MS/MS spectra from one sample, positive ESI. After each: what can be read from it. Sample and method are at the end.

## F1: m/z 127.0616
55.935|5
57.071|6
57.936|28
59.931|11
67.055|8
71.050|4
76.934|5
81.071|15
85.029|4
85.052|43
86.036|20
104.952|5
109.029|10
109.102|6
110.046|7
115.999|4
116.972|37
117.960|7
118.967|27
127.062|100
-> Ion formula probably C4H7N4O+. Retention 15.9 min.

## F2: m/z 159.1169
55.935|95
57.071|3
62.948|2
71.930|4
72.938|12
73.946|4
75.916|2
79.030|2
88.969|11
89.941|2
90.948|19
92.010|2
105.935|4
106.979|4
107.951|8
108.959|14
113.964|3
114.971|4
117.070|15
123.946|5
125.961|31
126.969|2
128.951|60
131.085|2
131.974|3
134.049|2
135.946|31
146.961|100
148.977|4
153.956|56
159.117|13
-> Reads as inorganic or metal-containing ion. Confidence 0.80. Retention 16.5 min.

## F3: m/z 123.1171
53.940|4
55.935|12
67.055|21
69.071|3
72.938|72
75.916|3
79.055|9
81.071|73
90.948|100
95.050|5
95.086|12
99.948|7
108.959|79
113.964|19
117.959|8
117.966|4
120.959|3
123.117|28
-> Ion formula probably C9H15+. Another ion of the same compound would help confirm this. Retention 18.0 min.

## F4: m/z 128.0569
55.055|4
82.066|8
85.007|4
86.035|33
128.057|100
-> [M+H]+ of C3H5N5O; a weak lead is Ammeline, Nc1nc(N)nc(O)n1 or something close to it. Confidence 0.52. Retention 18.8 min.
Structure candidates for C3H5N5O [M+H]+, most likely first: Ammeline, Nc1nc(N)nc(O)n1, p=0.45; none of these, p=0.55

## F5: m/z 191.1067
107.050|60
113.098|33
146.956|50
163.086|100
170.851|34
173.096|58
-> Composition C12H15O2+; not identified further. Retention 19.3 min.

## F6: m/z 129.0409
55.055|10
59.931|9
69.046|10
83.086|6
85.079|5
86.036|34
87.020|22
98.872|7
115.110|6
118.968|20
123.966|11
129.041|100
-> [M+H]+ of C3H4N4O2; a weak lead is Terbuthylazine-TP MT24 (LM1), Nc1nc(O)nc(O)n1 or something close to it. Retention 19.5 min.

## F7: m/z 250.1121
58.983|5
69.071|11 (C5H9+)
75.915|7
82.944|6
170.857|11
182.049|100 (C6H8N5S+ (C5H8 lost))
194.051|8 (C7H8N5S+ (C4H8 lost))
250.112|63 (C11H16N5S+ (precursor))
-> [M+H]+ of C11H15N5S; best candidate, uncertain: N-(3-methylbut-2-enyl)-2-methylsulfanyl-7H-purin-6-amine, CSc1nc(NCC=C(C)C)c2[nH]cnc2n1. Confidence 0.60. Retention 19.6 min.
Structure candidates for C11H15N5S [M+H]+, most likely first: N-(3-methylbut-2-enyl)-2-methylsulfanyl-7H-purin-6-amine, CSc1nc(NCC=C(C)C)c2[nH]cnc2n1, p=0.60; none of these, p=0.40

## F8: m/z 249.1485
55.019|4
75.917|3
79.055|4 (C6H7+)
81.070|15 (C6H9+)
92.010|5
107.086|10 (C8H11+)
109.065|10 (C7H9O+)
111.044|7 (C6H7O2+)
137.060|100 (C8H9O2+)
170.793|4
185.133|7 (C14H17+ (CH2O2 + H2O lost))
203.143|5 (C14H19O+ (CH2O2 lost))
221.189|3
249.148|9 (C15H21O3+ (precursor))
-> Ion C15H21O3+, likely [M+H]+ of C15H20O3; structure open. Confidence 0.84. Retention 19.9 min.

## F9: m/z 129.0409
55.055|3
59.931|4
69.046|4
69.993|2 (C2NO2+ (CH5N3 lost))
81.016|2
83.086|2
86.036|27
87.020|28 (C2H3N2O2+ (CH2N2 lost))
87.039|4
118.968|7
120.965|2
129.041|100 (C3H5N4O2+ (precursor))
-> [M+H]+ of C3H4N4O2; a weak lead is Terbuthylazine-TP MT24 (LM1), Nc1nc(O)nc(O)n1 or something close to it. Likely class: Triazines. Confidence 0.61. Retention 20.4 min.
Structure candidates for C3H4N4O2 [M+H]+, most likely first: Terbuthylazine-TP MT24 (LM1), Nc1nc(O)nc(O)n1, p=0.36; N=c1nc(O)ncn1O (in silico), p=0.03; none of these, p=0.61

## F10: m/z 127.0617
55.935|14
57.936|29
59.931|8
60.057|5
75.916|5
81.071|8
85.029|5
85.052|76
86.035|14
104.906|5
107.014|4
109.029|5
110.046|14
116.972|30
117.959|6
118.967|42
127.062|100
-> Ion formula probably C4H7N4O+. Retention 20.4 min.

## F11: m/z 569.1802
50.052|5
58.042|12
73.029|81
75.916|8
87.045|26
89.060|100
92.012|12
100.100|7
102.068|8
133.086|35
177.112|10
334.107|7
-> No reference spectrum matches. No formula scored well. By mass alone: 133.086 C6H13O3+, 89.060 C4H9O2+, 87.045 C4H7O2+. Retention 20.7 min.

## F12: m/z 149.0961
65.039|20 (C5H5+ (C5H8O lost))
75.918|20
79.055|30 (C6H7+ (C4H6O lost))
91.055|31 (C7H7+ (C3H6O lost))
93.070|67 (C7H9+ (C3H4O lost))
105.034|22 (C7H5O+ (C3H8 lost))
121.028|99
121.065|32 (C8H9O+ (C2H4 lost))
121.101|26 (C9H13+ (CO lost))
131.086|76 (C10H11+ (H2O lost))
149.097|100 (C10H13O+ (precursor))
-> Composition C10H13O+; not identified further. Confidence 1.00. Retention 21.2 min.

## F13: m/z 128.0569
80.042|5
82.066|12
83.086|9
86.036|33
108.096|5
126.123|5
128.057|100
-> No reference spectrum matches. No formula scored well. By mass alone: 82.066 C5H8N+. Retention 21.9 min.

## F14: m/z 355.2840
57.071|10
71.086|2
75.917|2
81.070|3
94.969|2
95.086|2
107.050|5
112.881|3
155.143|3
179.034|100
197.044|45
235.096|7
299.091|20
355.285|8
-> Ion formula probably C21H39O4+. The call may need more than this one scan. Retention 22.1 min.

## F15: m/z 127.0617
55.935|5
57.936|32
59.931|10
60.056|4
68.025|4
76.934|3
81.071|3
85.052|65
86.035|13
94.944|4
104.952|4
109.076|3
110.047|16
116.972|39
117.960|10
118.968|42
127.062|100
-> Ion formula probably C4H7N4O+. Retention 22.2 min.

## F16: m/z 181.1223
55.055|15 (C4H7+)
57.071|7 (C4H9+)
67.055|4 (C5H7+)
75.918|3
81.071|6 (C6H9+)
83.050|11 (C5H7O+ (C6H10O lost))
85.065|4 (C5H9O+ (C6H8O lost))
91.055|3
93.070|11 (C7H9+ (C4H8O2 lost))
95.050|3
95.086|13 (C7H11+ (C4H6O2 lost))
97.065|3
103.915|2
105.071|3 (C8H9+ (C3H8O2 lost))
107.086|21 (C8H11+ (C3H6O2 lost))
109.065|5 (C7H9O+ (C4H8O lost))
109.102|4 (C8H13+ (C3H4O2 lost))
111.044|78 (C6H7O2+ (C5H10 lost))
111.081|6 (C7H11O+ (C4H6O lost))
117.070|4 (C9H9+ (C2H8O2 lost))
121.101|9 (C9H13+ (C2H4O2 lost))
125.060|28 (C7H9O2+ (C4H8 lost))
127.076|4 (C7H11O2+ (C4H6 lost))
135.080|14 (C9H11O+ (C2H6O lost))
135.117|30 (C10H15+ (CH2O2 lost))
139.075|6 (C8H11O2+ (C3H6 lost))
145.101|23 (C11H13+ (2 H2O lost))
153.127|5
162.115|2
163.112|23 (C11H15O+ (H2O lost))
170.792|3
181.122|100 (C11H17O2+ (precursor))
-> Ion C11H17O2+, likely [M+H]+ of C11H16O2; structure open. Confidence 0.84. Retention 22.5 min.

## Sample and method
MS platform: Q Exactive
Study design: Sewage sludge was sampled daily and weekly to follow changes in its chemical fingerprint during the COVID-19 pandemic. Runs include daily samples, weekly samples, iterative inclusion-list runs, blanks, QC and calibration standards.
Material: sewage sludge
Method: iterative inclusion list acquisition
Project: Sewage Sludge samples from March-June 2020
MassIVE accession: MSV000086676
